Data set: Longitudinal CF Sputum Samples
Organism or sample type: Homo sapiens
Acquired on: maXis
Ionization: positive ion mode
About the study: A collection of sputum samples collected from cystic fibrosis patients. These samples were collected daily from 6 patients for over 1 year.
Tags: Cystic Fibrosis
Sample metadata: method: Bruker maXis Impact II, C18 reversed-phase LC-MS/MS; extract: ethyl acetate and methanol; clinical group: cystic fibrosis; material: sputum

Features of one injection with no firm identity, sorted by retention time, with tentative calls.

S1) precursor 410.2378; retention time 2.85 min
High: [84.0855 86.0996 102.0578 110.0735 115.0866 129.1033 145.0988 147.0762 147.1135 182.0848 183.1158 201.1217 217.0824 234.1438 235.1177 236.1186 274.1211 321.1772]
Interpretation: Low-mass fragments fit 147.0762 C5H11N2O3+, 129.1033 C6H13N2O+, 115.0866 C5H11N2O+.

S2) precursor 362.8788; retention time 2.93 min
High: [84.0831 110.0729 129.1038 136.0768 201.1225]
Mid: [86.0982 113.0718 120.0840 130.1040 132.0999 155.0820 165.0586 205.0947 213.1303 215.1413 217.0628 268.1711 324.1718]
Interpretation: Low-mass fragments fit 155.0820 C7H11N2O2+, 113.0718 C5H9N2O+.

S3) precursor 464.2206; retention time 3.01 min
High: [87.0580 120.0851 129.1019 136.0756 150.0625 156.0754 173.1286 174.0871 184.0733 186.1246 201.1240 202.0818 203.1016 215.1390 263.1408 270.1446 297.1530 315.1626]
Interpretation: Low-mass fragments fit 174.0871 C6H12N3O3+.

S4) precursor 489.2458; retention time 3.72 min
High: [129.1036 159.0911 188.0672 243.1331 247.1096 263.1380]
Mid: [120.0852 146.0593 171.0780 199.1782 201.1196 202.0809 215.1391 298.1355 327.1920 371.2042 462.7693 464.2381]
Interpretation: Low-mass fragments fit 159.0911 C10H11N2+.

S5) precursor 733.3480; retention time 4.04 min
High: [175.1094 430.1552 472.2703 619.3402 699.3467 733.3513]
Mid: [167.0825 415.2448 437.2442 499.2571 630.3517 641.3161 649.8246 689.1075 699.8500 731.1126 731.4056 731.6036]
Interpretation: Likely formula C36H50N6O9 ([M+Na]+, ion C36H50N6NaO9+). Another ion of the same compound would help confirm this.
Assigned peaks: 175.1094 C10H16NaO+; 430.1552 C14H25N5NaO9+; 733.3513 precursor

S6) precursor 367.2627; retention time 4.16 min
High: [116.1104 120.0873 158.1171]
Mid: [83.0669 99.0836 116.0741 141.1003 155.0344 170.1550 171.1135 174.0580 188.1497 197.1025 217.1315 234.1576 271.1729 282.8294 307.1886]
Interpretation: Low-mass fragments fit 155.0344 C7H7O4+.

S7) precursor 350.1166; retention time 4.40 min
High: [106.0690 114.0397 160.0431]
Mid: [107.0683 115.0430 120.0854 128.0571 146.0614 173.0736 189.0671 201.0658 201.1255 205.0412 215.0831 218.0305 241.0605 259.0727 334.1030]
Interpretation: Tentatively Ampicillin, CC1(C)SC2C(NC(=O)C(N)c3ccccc3)C(=O)N2C1C(=O)O or a related isomer (C16H19N3O4S, [M+H]+).
Assigned peaks: 106.0690 C4H12NS+; 120.0854 C5H14NS+; 160.0431 C6H10NO2S+; 189.0671 C10H9N2O2+; 201.0658 C11H9N2O2+; 201.1255 C12H15N3+•; 215.0831 C12H11N2O2+; 241.0605 C13H9N2O3+; 259.0727 C13H11N2O4+ (C3H9NS lost)
Structure candidates for C16H19N3O4S [M+H]+, most likely first: Ampicillin, CC1(C)SC2C(NC(=O)C(N)c3ccccc3)C(=O)N2C1C(=O)O, p=0.58; CC1(C)SC(C2NC(=O)C(c3ccccc3)NC2=O)NC1C(=O)O, p=0.05; not listed, p=0.37

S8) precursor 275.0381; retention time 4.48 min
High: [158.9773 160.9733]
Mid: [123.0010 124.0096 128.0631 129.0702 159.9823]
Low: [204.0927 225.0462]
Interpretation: Ion formula probably C16H13Cl2+.
Assigned peaks: 129.0702 C10H9+; 158.9773 C7H5Cl2+; 225.0462 C15H10Cl+ (CH3Cl lost)

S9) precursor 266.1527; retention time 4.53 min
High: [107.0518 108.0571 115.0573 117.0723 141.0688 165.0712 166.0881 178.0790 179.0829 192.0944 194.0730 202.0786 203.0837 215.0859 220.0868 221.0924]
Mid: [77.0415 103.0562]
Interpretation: Composition C18H20NO+; not identified further.

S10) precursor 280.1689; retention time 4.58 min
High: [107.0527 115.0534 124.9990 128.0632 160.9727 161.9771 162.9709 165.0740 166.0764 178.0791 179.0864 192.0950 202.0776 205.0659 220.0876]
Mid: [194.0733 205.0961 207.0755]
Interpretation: Composition C19H22NO+; not identified further. Some main peaks are unassigned, so the spectrum may be mixed.

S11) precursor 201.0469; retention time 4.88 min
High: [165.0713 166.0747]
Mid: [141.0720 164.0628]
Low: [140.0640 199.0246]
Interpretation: Likely formula C10H10ClFO ([M+H]+, ion C10H11ClFO+).
Assigned peaks: 141.0720 C8H10FO+ (C2HCl lost); 165.0713 C10H10FO+ (HCl lost)

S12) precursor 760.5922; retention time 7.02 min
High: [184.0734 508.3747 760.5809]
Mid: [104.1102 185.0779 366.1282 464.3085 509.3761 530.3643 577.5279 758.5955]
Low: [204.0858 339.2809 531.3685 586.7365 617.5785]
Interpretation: A weak lead: SM 36:3;O3, C41H79N2O7P, [M+NH4]+.
Assigned peaks: 508.3747 C26H55NO6P+; 530.3643 C28H53NO6P+

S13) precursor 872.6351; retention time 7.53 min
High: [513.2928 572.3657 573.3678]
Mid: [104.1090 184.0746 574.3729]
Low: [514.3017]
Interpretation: Ion formula probably C48H91NO10P+.

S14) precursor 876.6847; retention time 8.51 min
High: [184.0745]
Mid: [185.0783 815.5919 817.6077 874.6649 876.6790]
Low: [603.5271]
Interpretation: Likely formula C52H94NO7P ([M+H]+, ion C52H95NO7P+).

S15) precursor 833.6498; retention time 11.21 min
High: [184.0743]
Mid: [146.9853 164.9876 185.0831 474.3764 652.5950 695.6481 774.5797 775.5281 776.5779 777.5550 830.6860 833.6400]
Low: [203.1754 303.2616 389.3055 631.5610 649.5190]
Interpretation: Likely formula C49H89N2O6P ([M+H]+, ion C49H90N2O6P+). Likely class: Sphingolipids.
Assigned peaks: 146.9853 C4H4O4P+; 203.1754 C10H23N2O2+; 389.3055 C25H41O3+; 774.5797 C46H81NO6P+ (C3H9N lost)

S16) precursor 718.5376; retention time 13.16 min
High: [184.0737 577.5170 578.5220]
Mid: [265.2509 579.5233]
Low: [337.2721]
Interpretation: Composition C39H77NO8P+; not identified further. Likely class: Glycerophospholipids.
